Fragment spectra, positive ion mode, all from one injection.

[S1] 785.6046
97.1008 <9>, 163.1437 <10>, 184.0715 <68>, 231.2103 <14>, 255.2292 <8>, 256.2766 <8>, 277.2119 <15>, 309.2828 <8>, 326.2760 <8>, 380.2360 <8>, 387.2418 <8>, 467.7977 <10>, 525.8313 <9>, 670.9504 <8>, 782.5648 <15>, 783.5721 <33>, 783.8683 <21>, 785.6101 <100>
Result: By mass alone: 163.1437 C7H19N2O2+, 97.1008 C7H13+. RT 10.5 min.

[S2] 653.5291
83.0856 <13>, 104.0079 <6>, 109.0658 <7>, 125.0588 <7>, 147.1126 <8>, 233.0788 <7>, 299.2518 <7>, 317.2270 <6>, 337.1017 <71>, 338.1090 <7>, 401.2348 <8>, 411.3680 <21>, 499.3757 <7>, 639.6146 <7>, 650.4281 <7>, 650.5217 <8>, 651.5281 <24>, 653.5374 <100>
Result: By mass alone: 147.1126 C6H15N2O2+, 83.0856 C6H11+. RT 10.7 min.

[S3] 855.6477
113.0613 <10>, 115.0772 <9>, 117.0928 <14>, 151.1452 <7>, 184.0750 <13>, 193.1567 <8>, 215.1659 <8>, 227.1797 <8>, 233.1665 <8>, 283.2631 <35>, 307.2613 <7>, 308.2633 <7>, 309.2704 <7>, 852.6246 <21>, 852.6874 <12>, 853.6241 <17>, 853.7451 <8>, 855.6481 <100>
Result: Not annotated. RT 10.9 min.

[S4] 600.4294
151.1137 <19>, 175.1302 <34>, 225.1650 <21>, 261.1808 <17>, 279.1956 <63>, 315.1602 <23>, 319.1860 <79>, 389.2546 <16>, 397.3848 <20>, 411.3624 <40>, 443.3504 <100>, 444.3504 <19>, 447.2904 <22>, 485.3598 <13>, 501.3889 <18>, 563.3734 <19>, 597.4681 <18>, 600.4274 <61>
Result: Unknown. RT 11.1 min.

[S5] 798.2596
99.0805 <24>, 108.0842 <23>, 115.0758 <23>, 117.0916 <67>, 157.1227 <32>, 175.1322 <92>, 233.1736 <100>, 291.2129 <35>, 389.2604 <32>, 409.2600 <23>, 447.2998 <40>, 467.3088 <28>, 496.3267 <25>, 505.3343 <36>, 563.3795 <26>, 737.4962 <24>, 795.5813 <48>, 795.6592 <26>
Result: By mass alone: 157.1227 C9H17O2+, 115.0758 C6H11O2+, 99.0805 C6H11O+. RT 12.8 min.

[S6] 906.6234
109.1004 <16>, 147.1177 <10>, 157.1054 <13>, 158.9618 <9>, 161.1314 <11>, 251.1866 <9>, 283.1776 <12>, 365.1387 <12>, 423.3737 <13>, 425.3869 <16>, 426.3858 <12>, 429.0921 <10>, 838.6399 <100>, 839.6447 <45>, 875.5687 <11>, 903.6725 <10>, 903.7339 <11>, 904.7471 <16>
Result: By mass alone: 161.1314 C12H17+, 109.1004 C8H13+. RT 12.8 min.

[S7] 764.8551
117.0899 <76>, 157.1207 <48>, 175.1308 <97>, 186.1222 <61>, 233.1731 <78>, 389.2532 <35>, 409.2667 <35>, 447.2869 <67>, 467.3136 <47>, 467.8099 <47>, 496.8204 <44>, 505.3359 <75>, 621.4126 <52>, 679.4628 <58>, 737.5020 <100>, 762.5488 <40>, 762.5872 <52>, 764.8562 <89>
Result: Unassigned. RT 13.1 min.

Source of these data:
Organism: Homo sapiens
Acquired on: maXis
Study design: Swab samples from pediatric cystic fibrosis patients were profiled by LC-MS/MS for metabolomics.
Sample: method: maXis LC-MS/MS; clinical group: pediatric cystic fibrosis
Study: Pediatric CF samples
Keywords: Cystic fibrosis, pediatric
